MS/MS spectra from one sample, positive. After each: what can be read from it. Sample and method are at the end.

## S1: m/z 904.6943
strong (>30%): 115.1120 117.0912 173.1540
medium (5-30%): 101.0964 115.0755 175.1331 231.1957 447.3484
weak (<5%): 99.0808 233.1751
Best ion formula, uncertain: C46H98NO15+. Retention time: 11.7 min.
Candidates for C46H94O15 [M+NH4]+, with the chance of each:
0.43 CCCCOCC(C)OCC(C)OCC(C)OCC(C)OCC(C)OCC(C)OCC(C)OCC(C)OCC(C)OCC(C)OCC(C)OCC(C)OCC(C)OCC(C)O
0.09 CCCCOC(C)COC(C)COC(C)COC(C)COC(C)COC(C)COC(C)COC(C)COC(C)COC(C)COC(C)COC(C)COC(C)COC(C)CO
0.48 other
Peak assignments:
m/z 99.0808 C6H11O+
m/z 101.0964 C6H13O+
m/z 115.0755 C6H11O2+
m/z 115.1120 C7H15O+
m/z 117.0912 C6H13O2+
m/z 173.1540 C10H21O2+
m/z 175.1331 C9H19O3+
m/z 231.1957 C13H27O3+
m/z 233.1751 C12H25O4+
m/z 447.3484 C28H47O4+

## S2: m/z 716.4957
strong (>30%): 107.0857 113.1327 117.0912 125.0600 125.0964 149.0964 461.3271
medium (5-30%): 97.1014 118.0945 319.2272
[M+NH4]+ of C38H66O11; a weak lead is CCC1(C2OC(C3OC(CO)(OC)C(C)CC3C)CC2C)CCC(C2(C)CCC3(CC(O)C(C)C(C(C)C(OC)C(C)C(=O)OC)O3)O2)O1 or something close to it. Retention time: 11.8 min.
Candidates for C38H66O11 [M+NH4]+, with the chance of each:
0.11 CCC1(C2OC(C3OC(CO)(OC)C(C)CC3C)CC2C)CCC(C2(C)CCC3(CC(O)C(C)C(C(C)C(OC)C(C)C(=O)OC)O3)O2)O1
0.03 CCOC(=O)C(C)C(OC)C(C)C1OC2(CCC(C)(C3CCC(CC)(C4OC(C5OC(O)(CO)C(C)CC5C)CC4C)O3)O2)CC(O)C1C (in silico)
0.86 other
Peak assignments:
m/z 97.1014 C7H13+
m/z 107.0857 C8H11+
m/z 113.1327 C8H17+
m/z 117.0912 C6H13O2+
m/z 125.0600 C7H9O2+
m/z 125.0964 C8H13O+
m/z 149.0964 C10H13O+
m/z 319.2272 C20H31O3+

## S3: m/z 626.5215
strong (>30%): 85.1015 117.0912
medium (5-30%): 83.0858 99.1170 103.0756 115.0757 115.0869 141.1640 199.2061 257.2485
Ion C33H72NO9+, likely [M+NH4]+ of C33H68O9; structure open. Likely class: Organooxygen compounds. A better scan would help confirm this. Retention time: 11.9 min.
Peak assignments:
m/z 83.0858 C6H11+
m/z 85.1015 C6H13+
m/z 99.1170 C7H15+
m/z 103.0756 C5H11O2+
m/z 115.0757 C6H11O2+
m/z 117.0912 C6H13O2+
m/z 141.1640 C10H21+
m/z 199.2061 C13H27O+
m/z 257.2485 C16H33O2+

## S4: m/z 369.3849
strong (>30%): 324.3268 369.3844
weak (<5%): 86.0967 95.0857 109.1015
Likely Stearamidopropyl dimethylamine, CCCCCCCCCCCCCCCCCC(=O)NCCCN(C)C or a close isomer (C23H48N2O, [M+H]+). Likely class: Fatty Acyls. Retention time: 11.9 min.
Candidates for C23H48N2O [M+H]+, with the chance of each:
0.81 Stearamidopropyl dimethylamine, CCCCCCCCCCCCCCCCCC(=O)NCCCN(C)C
0.19 other
Peak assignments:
m/z 324.3268 C21H42NO+ loss of C2H7N
m/z 369.3844 precursor

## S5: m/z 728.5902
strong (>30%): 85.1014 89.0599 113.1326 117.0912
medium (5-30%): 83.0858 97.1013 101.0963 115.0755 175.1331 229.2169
Ion C38H82NO11+, likely [M+NH4]+ of C38H78O11; structure open. Likely class: Organooxygen compounds. A better scan would help confirm this. Retention time: 11.9 min.
Candidates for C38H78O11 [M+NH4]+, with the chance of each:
0.12 CCCCCCCCOC(C)COC(C)COC(C)COC(C)COC(C)COC(C)COC(C)COC(C)COC(C)COC(C)CO
0.10 CCCCCCCCOCC(C)OCC(C)OCC(C)OCC(C)OCC(C)OCC(C)OCC(C)OCC(C)OCC(C)OCC(C)O (in silico)
0.78 other
Peak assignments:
m/z 83.0858 C6H11+
m/z 85.1014 C6H13+
m/z 97.1013 C7H13+
m/z 101.0963 C6H13O+
m/z 113.1326 C8H17+
m/z 115.0755 C6H11O2+
m/z 117.0912 C6H13O2+
m/z 175.1331 C9H19O3+
m/z 229.2169 C14H29O2+

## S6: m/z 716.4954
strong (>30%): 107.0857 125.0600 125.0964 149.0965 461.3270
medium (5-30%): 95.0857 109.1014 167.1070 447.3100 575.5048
[M+NH4]+ of C38H66O11; a weak lead is CCC1(C2OC(C3OC(CO)(OC)C(C)CC3C)CC2C)CCC(C2(C)CCC3(CC(O)C(C)C(C(C)C(OC)C(C)C(=O)OC)O3)O2)O1 or something close to it. Retention time: 11.9 min.
Candidates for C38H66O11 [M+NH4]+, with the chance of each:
0.11 CCC1(C2OC(C3OC(CO)(OC)C(C)CC3C)CC2C)CCC(C2(C)CCC3(CC(O)C(C)C(C(C)C(OC)C(C)C(=O)OC)O3)O2)O1
0.03 CCOC(=O)C(C)C(OC)C(C)C1OC2(CCC(C)(C3CCC(CC)(C4OC(C5OC(O)(CO)C(C)CC5C)CC4C)O3)O2)CC(O)C1C (in silico)
0.86 other
Peak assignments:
m/z 95.0857 C7H11+
m/z 107.0857 C8H11+
m/z 109.1014 C8H13+
m/z 125.0600 C7H9O2+
m/z 125.0964 C8H13O+
m/z 149.0965 C10H13O+
m/z 167.1070 C10H15O2+
m/z 575.5048 C37H67O4+

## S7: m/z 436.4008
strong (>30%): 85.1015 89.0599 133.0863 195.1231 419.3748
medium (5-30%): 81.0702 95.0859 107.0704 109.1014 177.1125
[M+NH4]+ of C24H50O5; a weak lead is 2-[2-[2-(2-hexadecoxyethoxy)ethoxy]ethoxy]ethanol, CCCCCCCCCCCCCCCCOCCOCCOCCOCCO or something close to it. Retention time: 11.9 min.
Candidates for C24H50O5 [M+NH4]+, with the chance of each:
0.70 2-[2-[2-(2-hexadecoxyethoxy)ethoxy]ethoxy]ethanol, CCCCCCCCCCCCCCCCOCCOCCOCCOCCO
0.30 other
Peak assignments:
m/z 81.0702 C6H9+
m/z 85.1015 C6H13+
m/z 95.0859 C7H11+
m/z 107.0704 C4H11O3+
m/z 109.1014 C8H13+
m/z 195.1231 C8H19O5+
m/z 419.3748 C24H51O5+ loss of NH3

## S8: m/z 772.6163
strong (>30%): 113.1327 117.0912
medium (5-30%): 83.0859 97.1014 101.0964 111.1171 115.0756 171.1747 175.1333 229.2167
Ion C40H86NO12+, likely [M+NH4]+ of C40H82O12; structure open. Retention time: 11.9 min.
Peak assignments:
m/z 83.0859 C6H11+
m/z 97.1014 C7H13+
m/z 101.0964 C6H13O+
m/z 111.1171 C8H15+
m/z 113.1327 C8H17+
m/z 115.0756 C6H11O2+
m/z 117.0912 C6H13O2+
m/z 171.1747 C11H23O+
m/z 175.1333 C9H19O3+
m/z 229.2167 C14H29O2+

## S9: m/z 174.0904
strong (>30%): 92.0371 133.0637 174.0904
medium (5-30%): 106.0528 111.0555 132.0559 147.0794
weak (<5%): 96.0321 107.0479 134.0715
Small ions: 134.0715 C7H8N3+, 132.0559 C7H6N3+. Retention time: 11.9 min.

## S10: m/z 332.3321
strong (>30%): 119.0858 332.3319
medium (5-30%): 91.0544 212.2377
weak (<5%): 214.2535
Likely dodecyl-[(4-ethylphenyl)methyl]-dimethylazanium, CCCCCCCCCCCC[N+](C)(C)Cc1ccc(CC)cc1 or a close isomer (C23H42N, [M]+). Likely class: Benzene and substituted derivatives. Retention time: 12.0 min.
Candidates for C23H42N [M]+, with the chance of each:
0.72 dodecyl-[(4-ethylphenyl)methyl]-dimethylazanium, CCCCCCCCCCCC[N+](C)(C)Cc1ccc(CC)cc1
0.28 other
Peak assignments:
m/z 91.0544 C7H7+
m/z 119.0858 C9H11+
m/z 212.2377 C14H30N+
m/z 332.3319 precursor

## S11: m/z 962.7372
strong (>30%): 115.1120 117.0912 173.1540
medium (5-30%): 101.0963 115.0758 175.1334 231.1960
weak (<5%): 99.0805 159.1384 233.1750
Best ion formula, uncertain: C49H104NO16+. Retention time: 12.0 min.
Candidates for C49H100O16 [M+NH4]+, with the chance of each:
0.13 CCCCOCC(C)OCC(C)OCC(C)OCC(C)OCC(C)OCC(C)OCC(C)OCC(C)OCC(C)OCC(C)OCC(C)OCC(C)OCC(C)OCC(C)OCC(C)O (in silico)
0.87 other
Peak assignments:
m/z 101.0963 C6H13O+
m/z 115.0758 C6H11O2+
m/z 115.1120 C7H15O+
m/z 117.0912 C6H13O2+
m/z 159.1384 C9H19O2+
m/z 173.1540 C10H21O2+
m/z 175.1334 C9H19O3+
m/z 231.1960 C13H27O3+
m/z 233.1750 C12H25O4+

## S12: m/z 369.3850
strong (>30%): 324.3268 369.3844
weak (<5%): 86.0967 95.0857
Likely Stearamidopropyl dimethylamine, CCCCCCCCCCCCCCCCCC(=O)NCCCN(C)C or a close isomer (C23H48N2O, [M+H]+). Likely class: Fatty Acyls. Retention time: 12.0 min.
Candidates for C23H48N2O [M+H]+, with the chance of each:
0.81 Stearamidopropyl dimethylamine, CCCCCCCCCCCCCCCCCC(=O)NCCCN(C)C
0.19 other
Peak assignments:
m/z 324.3268 C21H42NO+ loss of C2H7N
m/z 369.3844 precursor

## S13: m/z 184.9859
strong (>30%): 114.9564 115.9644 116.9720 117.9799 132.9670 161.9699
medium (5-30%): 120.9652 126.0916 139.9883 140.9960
Likely inorganic or metal-containing ion. Retention time: 12.0 min.

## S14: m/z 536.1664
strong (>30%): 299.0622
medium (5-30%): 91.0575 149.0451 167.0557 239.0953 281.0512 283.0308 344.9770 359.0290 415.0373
Likely siloxane background ion. Retention time: 12.1 min.

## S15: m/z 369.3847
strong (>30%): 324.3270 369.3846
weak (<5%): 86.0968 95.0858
Likely Stearamidopropyl dimethylamine, CCCCCCCCCCCCCCCCCC(=O)NCCCN(C)C or a close isomer (C23H48N2O, [M+H]+). Likely class: Fatty Acyls. Retention time: 12.1 min.
Candidates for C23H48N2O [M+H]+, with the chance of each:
0.81 Stearamidopropyl dimethylamine, CCCCCCCCCCCCCCCCCC(=O)NCCCN(C)C
0.19 other
Peak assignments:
m/z 324.3270 C21H42NO+ loss of C2H7N
m/z 369.3846 precursor

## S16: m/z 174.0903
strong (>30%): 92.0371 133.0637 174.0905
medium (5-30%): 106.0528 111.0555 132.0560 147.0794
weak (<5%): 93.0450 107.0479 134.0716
Small ions: 132.0560 C7H6N3+. Retention time: 12.2 min.

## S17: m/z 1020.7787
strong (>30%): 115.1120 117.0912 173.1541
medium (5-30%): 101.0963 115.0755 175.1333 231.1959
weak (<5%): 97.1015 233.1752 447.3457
Best ion formula, uncertain: C52H110NO17+. Retention time: 12.2 min.
Candidates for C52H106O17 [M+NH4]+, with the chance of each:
0.48 CCCCOCC(C)OCC(C)OCC(C)OCC(C)OCC(C)OCC(C)OCC(C)OCC(C)OCC(C)OCC(C)OCC(C)OCC(C)OCC(C)OCC(C)OCC(C)OCC(C)O
0.52 other
Peak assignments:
m/z 97.1015 C7H13+
m/z 101.0963 C6H13O+
m/z 115.0755 C6H11O2+
m/z 115.1120 C7H15O+
m/z 117.0912 C6H13O2+
m/z 173.1541 C10H21O2+
m/z 175.1333 C9H19O3+
m/z 231.1959 C13H27O3+
m/z 233.1752 C12H25O4+

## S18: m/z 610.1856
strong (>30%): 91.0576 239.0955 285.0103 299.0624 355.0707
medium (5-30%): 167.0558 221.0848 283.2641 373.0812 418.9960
Likely siloxane background ion. Retention time: 12.2 min.

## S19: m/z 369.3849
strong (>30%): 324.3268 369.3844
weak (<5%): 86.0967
Likely Stearamidopropyl dimethylamine, CCCCCCCCCCCCCCCCCC(=O)NCCCN(C)C or a close isomer (C23H48N2O, [M+H]+). Likely class: Fatty Acyls. Retention time: 12.2 min.
Candidates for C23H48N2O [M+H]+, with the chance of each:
0.81 Stearamidopropyl dimethylamine, CCCCCCCCCCCCCCCCCC(=O)NCCCN(C)C
0.19 other
Peak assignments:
m/z 324.3268 C21H42NO+ loss of C2H7N
m/z 369.3844 precursor

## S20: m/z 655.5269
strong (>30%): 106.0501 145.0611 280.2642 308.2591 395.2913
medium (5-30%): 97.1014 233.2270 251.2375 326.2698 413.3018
Ion C37H71N2O7+, likely [M+H]+ of C37H70N2O7; structure open. Retention time: 12.2 min.
Candidates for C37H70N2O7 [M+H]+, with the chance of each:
0.30 CC(C)CCCCCCCCCCCC(=O)OC(CCCCCCCCCCCC(C)C)CC(=O)NCC(=O)NC(CO)C(=O)O
0.03 NAGlySer 15:0/17:0, CCCCCCCCCCCCCCC(=O)OC(CCCCCCCC)CCCCCCCC(=O)NCC(=O)NC(CO)C(=O)O
0.67 other
Peak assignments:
m/z 97.1014 C7H13+
m/z 106.0501 C3H8NO3+
m/z 145.0611 C5H9N2O3+
m/z 233.2270 C17H29+
m/z 251.2375 C17H31O+
m/z 280.2642 C18H34NO+
m/z 308.2591 C19H34NO2+
m/z 326.2698 C19H36NO3+
m/z 395.2913 C22H39N2O4+
m/z 413.3018 C22H41N2O5+

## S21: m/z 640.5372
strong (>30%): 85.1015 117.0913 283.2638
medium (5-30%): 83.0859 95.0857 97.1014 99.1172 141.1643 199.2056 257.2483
Ion C34H74NO9+, likely [M+NH4]+ of C34H70O9; structure open. Retention time: 12.2 min.
Candidates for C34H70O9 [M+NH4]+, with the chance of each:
0.15 CCCCCCCCCCOCC(C)OCC(C)OCC(C)OCC(C)OCC(C)OCC(C)OCC(C)OCC(C)O (in silico)
0.04 CCCCCCCCCCCCOCC(C)OCC(C)OCC(C)OCC(C)OCC(C)OCC(C)OCCOCCO
0.81 other
Peak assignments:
m/z 83.0859 C6H11+
m/z 85.1015 C6H13+
m/z 95.0857 C7H11+
m/z 97.1014 C7H13+
m/z 99.1172 C7H15+
m/z 117.0913 C6H13O2+
m/z 141.1643 C10H21+
m/z 199.2056 C13H27O+
m/z 257.2483 C16H33O2+
m/z 283.2638 C18H35O2+

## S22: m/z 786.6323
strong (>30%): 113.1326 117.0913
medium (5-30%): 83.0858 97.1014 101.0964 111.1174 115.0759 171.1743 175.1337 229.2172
Ion C41H88NO12+, likely [M+NH4]+ of C41H84O12; structure open. Retention time: 12.2 min.
Candidates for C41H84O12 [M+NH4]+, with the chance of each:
0.12 CCCCCCCCOCC(C)OCC(C)OCC(C)OCC(C)OCC(C)OCC(C)OCC(C)OCC(C)OCC(C)OCC(C)OCC(C)O (in silico)
0.88 other
Peak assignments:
m/z 83.0858 C6H11+
m/z 97.1014 C7H13+
m/z 101.0964 C6H13O+
m/z 111.1174 C8H15+
m/z 113.1326 C8H17+
m/z 115.0759 C6H11O2+
m/z 117.0913 C6H13O2+
m/z 171.1743 C11H23O+
m/z 175.1337 C9H19O3+
m/z 229.2172 C14H29O2+

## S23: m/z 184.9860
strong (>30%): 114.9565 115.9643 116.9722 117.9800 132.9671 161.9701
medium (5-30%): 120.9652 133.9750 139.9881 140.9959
Likely inorganic or metal-containing ion. Retention time: 12.3 min.

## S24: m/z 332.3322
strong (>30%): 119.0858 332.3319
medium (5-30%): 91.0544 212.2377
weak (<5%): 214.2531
Likely dodecyl-[(4-ethylphenyl)methyl]-dimethylazanium, CCCCCCCCCCCC[N+](C)(C)Cc1ccc(CC)cc1 or a close isomer (C23H42N, [M]+). Likely class: Benzene and substituted derivatives. Retention time: 12.3 min.
Candidates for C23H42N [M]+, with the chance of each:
0.72 dodecyl-[(4-ethylphenyl)methyl]-dimethylazanium, CCCCCCCCCCCC[N+](C)(C)Cc1ccc(CC)cc1
0.28 other
Peak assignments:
m/z 91.0544 C7H7+
m/z 119.0858 C9H11+
m/z 212.2377 C14H30N+
m/z 332.3319 precursor

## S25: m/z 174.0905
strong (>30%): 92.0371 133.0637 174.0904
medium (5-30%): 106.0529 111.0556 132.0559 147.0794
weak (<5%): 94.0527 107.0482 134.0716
Small ions: 132.0559 C7H6N3+. Retention time: 12.3 min.

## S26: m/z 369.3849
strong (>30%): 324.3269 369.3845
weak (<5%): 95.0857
Likely Stearamidopropyl dimethylamine, CCCCCCCCCCCCCCCCCC(=O)NCCCN(C)C or a close isomer (C23H48N2O, [M+H]+). Likely class: Fatty Acyls. Retention time: 12.3 min.
Candidates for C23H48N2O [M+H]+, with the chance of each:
0.81 Stearamidopropyl dimethylamine, CCCCCCCCCCCCCCCCCC(=O)NCCCN(C)C
0.19 other
Peak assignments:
m/z 324.3269 C21H42NO+ loss of C2H7N
m/z 369.3845 precursor

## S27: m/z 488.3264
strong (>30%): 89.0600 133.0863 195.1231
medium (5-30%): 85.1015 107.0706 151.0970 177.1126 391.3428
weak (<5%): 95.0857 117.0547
[M+NH4]+ of C22H46O8S; a weak lead is CCCCCCCCCCCCCCOCCOCCOCCOCCOS(=O)(=O)O or something close to it. Retention time: 12.3 min.
Candidates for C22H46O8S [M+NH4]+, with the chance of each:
0.63 CCCCCCCCCCCCCCOCCOCCOCCOCCOS(=O)(=O)O
0.37 other
Peak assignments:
m/z 85.1015 C6H13+
m/z 89.0600 C4H9O2+
m/z 107.0706 C4H11O3+
m/z 151.0970 C6H15O4+
m/z 177.1126 C8H17O4+
m/z 195.1231 C8H19O5+
m/z 391.3428 C22H47O5+ loss of H3NO3S

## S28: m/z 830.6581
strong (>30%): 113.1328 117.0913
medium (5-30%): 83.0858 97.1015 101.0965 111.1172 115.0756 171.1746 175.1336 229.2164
Ion C43H92NO13+, likely [M+NH4]+ of C43H88O13; structure open. Retention time: 12.3 min.
Peak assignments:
m/z 83.0858 C6H11+
m/z 97.1015 C7H13+
m/z 101.0965 C6H13O+
m/z 111.1172 C8H15+
m/z 113.1328 C8H17+
m/z 115.0756 C6H11O2+
m/z 117.0913 C6H13O2+
m/z 171.1746 C11H23O+
m/z 175.1336 C9H19O3+
m/z 229.2164 C14H29O2+

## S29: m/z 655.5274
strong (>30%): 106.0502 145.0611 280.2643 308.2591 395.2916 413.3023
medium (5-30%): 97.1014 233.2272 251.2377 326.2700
Ion C37H71N2O7+, likely [M+H]+ of C37H70N2O7; structure open. Retention time: 12.3 min.
Candidates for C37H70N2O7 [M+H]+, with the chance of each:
0.30 CC(C)CCCCCCCCCCCC(=O)OC(CCCCCCCCCCCC(C)C)CC(=O)NCC(=O)NC(CO)C(=O)O
0.03 NAGlySer 15:0/17:0, CCCCCCCCCCCCCCC(=O)OC(CCCCCCCC)CCCCCCCC(=O)NCC(=O)NC(CO)C(=O)O
0.67 other
Peak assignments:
m/z 97.1014 C7H13+
m/z 106.0502 C3H8NO3+
m/z 145.0611 C5H9N2O3+
m/z 233.2272 C17H29+
m/z 251.2377 C17H31O+
m/z 280.2643 C18H34NO+
m/z 308.2591 C19H34NO2+
m/z 326.2700 C19H36NO3+
m/z 395.2916 C22H39N2O4+
m/z 413.3023 C22H41N2O5+

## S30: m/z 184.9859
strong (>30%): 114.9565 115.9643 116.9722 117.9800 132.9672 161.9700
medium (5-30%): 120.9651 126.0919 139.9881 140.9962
Likely inorganic or metal-containing ion. Retention time: 12.4 min.

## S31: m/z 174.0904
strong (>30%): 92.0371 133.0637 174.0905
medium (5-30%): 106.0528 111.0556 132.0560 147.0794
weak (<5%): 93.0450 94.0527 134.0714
Small ions: 132.0560 C7H6N3+. Retention time: 12.4 min.

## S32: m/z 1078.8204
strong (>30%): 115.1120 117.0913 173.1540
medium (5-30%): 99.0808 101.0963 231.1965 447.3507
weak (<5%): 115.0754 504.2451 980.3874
Small ions: 173.1540 C10H21O2+, 117.0913 C6H13O2+, 115.1120 C7H15O+, 101.0963 C6H13O+, 99.0808 C6H11O+. Retention time: 12.4 min.

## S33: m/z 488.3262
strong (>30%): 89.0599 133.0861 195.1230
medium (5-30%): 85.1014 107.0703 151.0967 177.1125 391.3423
Likely CCCCCCCCCCCCCCOCCOCCOCCOCCOS(=O)(=O)O or a close isomer (C22H46O8S, [M+NH4]+). Retention time: 12.4 min.
Candidates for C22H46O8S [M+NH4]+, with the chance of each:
0.73 CCCCCCCCCCCCCCOCCOCCOCCOCCOS(=O)(=O)O
0.27 other
Peak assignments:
m/z 85.1014 C6H13+
m/z 89.0599 C4H9O2+
m/z 107.0703 C4H11O3+
m/z 151.0967 C6H15O4+
m/z 177.1125 C8H17O4+
m/z 195.1230 C8H19O5+
m/z 391.3423 C22H47O5+ loss of H3NO3S

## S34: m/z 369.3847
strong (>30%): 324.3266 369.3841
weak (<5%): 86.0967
Likely Stearamidopropyl dimethylamine, CCCCCCCCCCCCCCCCCC(=O)NCCCN(C)C or a close isomer (C23H48N2O, [M+H]+). Likely class: Fatty Acyls. Retention time: 12.4 min.
Candidates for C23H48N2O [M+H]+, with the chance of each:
0.81 Stearamidopropyl dimethylamine, CCCCCCCCCCCCCCCCCC(=O)NCCCN(C)C
0.19 other
Peak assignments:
m/z 324.3266 C21H42NO+ loss of C2H7N
m/z 369.3841 precursor

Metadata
Source given for the study: environmental samples
Mass spectrometer: Q Exactive
Preparation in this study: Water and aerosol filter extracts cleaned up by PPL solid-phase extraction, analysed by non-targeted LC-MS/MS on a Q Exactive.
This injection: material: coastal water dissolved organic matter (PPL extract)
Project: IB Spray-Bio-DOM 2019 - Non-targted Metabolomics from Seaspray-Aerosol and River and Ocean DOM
